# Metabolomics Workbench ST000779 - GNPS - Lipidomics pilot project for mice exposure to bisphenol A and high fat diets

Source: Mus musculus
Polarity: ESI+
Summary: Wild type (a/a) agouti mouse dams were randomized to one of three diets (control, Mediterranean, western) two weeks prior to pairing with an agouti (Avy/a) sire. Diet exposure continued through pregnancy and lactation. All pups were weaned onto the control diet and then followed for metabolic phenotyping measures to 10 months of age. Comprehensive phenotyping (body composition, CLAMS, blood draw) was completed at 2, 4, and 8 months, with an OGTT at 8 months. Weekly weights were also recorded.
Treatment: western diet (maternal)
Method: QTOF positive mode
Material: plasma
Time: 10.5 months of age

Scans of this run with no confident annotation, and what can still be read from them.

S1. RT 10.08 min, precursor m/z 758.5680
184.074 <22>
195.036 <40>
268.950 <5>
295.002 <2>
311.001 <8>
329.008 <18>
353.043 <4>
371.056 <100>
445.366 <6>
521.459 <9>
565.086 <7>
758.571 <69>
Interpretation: The ion is C42H81NO8P+.

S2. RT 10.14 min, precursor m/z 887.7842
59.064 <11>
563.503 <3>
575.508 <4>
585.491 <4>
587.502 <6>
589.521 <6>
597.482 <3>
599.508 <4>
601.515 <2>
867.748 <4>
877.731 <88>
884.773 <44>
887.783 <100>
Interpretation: Ion formula probably C55H103N2O6+. This ion alone may not settle the call. Some main peaks are unassigned, so the spectrum may be mixed.

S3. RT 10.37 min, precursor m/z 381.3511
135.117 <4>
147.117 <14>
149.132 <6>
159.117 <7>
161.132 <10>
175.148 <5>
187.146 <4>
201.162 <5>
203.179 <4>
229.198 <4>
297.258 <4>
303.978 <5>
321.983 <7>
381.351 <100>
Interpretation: Ion formula probably C28H45+.

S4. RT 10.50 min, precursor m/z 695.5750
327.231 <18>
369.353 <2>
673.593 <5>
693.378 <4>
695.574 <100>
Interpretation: Tentatively the lipid CE 20:4 (C47H76O2, [M+Na]+).
Annotated peaks: 327.231 C20H32NaO2+ | 695.574 C47H76NaO2+ (precursor)

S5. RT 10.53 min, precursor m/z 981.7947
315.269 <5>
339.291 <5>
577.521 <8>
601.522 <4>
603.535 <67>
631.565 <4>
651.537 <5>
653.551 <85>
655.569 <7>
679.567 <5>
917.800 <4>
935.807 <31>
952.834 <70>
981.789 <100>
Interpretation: Ion formula probably C63H106NaO6+.
Annotated peaks: 339.291 C21H39O3+ | 981.789 C63H106NaO6+ (precursor)

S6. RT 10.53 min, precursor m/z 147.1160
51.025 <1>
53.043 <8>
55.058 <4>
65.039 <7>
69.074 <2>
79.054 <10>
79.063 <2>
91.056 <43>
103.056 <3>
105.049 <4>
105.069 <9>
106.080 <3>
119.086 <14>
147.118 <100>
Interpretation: Losses from the precursor: C2H4 to 119.086, C3H6 to 105.069, C5H8 to 79.054. Fragments with one fitting formula: 119.086 C9H11+, 79.054 C6H7+, 65.039 C5H5+. No formula scored well. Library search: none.

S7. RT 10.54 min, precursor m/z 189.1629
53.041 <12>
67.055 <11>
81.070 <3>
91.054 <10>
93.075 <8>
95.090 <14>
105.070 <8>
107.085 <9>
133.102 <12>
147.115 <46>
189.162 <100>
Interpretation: Losses from the precursor: C3H6 to 147.115. Fragments with one fitting formula: 133.102 C10H13+, 105.070 C8H9+, 91.054 C7H7+, 81.070 C6H9+, 67.055 C5H7+. Commonly read as 91.054 (benzyl or tropylium), though other structures fit. No formula scored well. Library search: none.

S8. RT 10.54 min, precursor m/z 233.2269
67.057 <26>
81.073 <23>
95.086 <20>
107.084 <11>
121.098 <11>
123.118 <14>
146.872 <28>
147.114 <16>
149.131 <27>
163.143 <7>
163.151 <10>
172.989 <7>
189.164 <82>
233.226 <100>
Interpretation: Ion formula probably C17H29+.

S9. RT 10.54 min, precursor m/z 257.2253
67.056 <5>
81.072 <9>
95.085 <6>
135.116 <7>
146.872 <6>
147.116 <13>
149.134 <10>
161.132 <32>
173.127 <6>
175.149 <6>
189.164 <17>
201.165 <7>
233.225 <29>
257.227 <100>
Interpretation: Ion formula probably C19H29+. Possibly formed in the source.

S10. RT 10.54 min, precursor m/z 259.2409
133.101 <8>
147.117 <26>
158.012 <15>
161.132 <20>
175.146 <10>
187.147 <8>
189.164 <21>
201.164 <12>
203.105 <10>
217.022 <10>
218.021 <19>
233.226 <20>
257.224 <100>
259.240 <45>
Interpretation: Fragments with one fitting formula: 161.132 C12H17+, 147.117 C11H15+, 133.101 C10H13+. No formula scored well. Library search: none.

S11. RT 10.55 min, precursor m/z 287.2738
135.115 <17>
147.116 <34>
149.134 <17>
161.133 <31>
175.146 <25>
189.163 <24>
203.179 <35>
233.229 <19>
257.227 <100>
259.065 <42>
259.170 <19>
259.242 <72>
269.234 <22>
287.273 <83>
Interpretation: Ion formula probably C21H35+.

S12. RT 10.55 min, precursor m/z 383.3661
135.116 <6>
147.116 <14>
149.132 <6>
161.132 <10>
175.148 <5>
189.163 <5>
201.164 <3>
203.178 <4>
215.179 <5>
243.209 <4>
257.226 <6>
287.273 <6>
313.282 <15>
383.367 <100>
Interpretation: Ion formula probably C28H47+. A better scan would help confirm this.

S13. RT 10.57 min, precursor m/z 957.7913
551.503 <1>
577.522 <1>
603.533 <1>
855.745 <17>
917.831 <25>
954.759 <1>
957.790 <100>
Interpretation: Ion formula probably C61H106NaO6+.

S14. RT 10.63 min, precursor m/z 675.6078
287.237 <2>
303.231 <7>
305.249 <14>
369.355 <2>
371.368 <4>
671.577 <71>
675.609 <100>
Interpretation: Ion formula probably C47H79O2+. A better scan would help confirm this.

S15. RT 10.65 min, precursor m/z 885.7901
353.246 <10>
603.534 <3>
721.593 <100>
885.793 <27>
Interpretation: Ion formula probably C57H105O6+. A better scan would help confirm this. Some main peaks are unassigned, so the spectrum may be mixed.

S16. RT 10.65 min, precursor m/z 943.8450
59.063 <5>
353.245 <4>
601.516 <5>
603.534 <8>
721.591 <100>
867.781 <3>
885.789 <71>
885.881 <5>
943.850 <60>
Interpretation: Ion formula probably C59H111N2O6+. This ion alone may not settle the call.

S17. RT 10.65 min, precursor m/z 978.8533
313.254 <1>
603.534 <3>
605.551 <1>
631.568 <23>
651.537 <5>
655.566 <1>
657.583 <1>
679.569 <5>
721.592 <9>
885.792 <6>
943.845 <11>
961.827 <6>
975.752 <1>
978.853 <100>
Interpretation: Ion formula probably C63H112NO6+. Class: Glycerolipids.
Annotated peaks: 313.254 C22H33O+ | 603.534 C39H71O4+ | 631.568 C41H75O4+ | 651.537 C43H71O4+ | 655.566 C43H75O4+ | 679.569 C45H75O4+ | 885.792 C57H105O6+ (C6H7N lost) | 943.845 C63H109NO4+• | 961.827 C63H109O6+ (NH3 lost) | 978.853 C63H112NO6+ (precursor)

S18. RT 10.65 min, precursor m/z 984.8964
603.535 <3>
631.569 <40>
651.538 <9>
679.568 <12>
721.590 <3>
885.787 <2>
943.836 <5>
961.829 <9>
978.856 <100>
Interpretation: The ion is C63H118NO6+.

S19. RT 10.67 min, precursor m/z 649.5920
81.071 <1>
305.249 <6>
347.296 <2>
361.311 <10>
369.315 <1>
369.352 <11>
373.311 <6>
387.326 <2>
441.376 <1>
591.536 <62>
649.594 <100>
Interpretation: Ion formula probably C45H77O2+.

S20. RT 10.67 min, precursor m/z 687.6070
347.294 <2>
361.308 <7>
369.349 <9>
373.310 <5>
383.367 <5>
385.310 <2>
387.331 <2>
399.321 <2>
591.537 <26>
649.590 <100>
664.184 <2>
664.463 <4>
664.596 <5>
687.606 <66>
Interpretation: Tentative formulas, best first: C43H79N2O4+ (score 0.21, explains 75%). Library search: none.

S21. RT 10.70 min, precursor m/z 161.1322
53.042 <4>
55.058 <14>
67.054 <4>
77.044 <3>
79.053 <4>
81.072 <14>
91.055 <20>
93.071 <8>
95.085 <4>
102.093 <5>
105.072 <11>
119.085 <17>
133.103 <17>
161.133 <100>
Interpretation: The ion is C12H17+. A better scan would help confirm this.
Annotated peaks: 67.054 C5H7+ (C7H10 lost) | 91.055 C7H7+ (C5H10 lost) | 93.071 C7H9+ (C5H8 lost) | 119.085 C9H11+ (C3H6 lost) | 133.103 C10H13+ (C2H4 lost) | 161.133 C12H17+ (precursor)

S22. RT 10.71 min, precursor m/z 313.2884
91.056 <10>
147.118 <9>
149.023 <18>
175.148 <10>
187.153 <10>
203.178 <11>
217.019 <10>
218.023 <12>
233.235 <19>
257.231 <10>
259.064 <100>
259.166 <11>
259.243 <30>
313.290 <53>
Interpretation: No formula scored well. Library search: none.

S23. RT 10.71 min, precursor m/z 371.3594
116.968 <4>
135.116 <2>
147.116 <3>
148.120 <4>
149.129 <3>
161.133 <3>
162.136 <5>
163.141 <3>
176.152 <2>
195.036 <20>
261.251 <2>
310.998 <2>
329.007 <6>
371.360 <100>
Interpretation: Fragments with one fitting formula: 161.133 C12H17+. No formula scored well. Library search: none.

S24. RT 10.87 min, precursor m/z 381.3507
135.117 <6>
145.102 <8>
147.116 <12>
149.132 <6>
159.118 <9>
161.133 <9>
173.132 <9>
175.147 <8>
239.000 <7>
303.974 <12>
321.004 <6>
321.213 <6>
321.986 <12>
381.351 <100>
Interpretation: Fragments with one fitting formula: 161.133 C12H17+, 159.118 C12H15+, 149.132 C11H17+, 145.102 C11H13+, 135.117 C10H15+. No formula scored well. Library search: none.

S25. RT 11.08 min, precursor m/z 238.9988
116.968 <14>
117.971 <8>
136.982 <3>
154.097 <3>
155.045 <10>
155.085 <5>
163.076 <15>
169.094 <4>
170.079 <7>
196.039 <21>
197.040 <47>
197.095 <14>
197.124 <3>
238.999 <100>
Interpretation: No formula scored well. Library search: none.

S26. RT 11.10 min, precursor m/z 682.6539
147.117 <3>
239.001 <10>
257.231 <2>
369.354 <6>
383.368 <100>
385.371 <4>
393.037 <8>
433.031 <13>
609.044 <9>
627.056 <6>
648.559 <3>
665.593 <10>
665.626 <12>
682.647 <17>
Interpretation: Ion C46H84NO2+, likely [M+NH4]+ of C46H80O2; structure open. Class: Steroids and steroid derivatives.
Annotated peaks: 369.354 C27H45+ | 383.368 C28H47+ | 665.626 C46H81O2+ (NH3 lost) | 682.647 C46H84NO2+ (precursor)

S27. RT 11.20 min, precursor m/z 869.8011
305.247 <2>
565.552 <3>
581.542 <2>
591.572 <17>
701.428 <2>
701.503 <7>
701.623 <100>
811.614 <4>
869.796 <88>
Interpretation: Ion formula probably C55H106NaO5+. This ion alone may not settle the call.

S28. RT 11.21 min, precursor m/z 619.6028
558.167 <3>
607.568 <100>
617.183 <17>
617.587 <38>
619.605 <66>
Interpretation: Reads as inorganic or metal-containing ion.

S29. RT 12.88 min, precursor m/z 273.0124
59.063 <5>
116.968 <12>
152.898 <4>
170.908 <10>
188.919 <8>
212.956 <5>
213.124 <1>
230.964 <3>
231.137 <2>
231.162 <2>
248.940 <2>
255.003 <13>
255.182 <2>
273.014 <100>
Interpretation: Reads as inorganic or metal-containing ion.
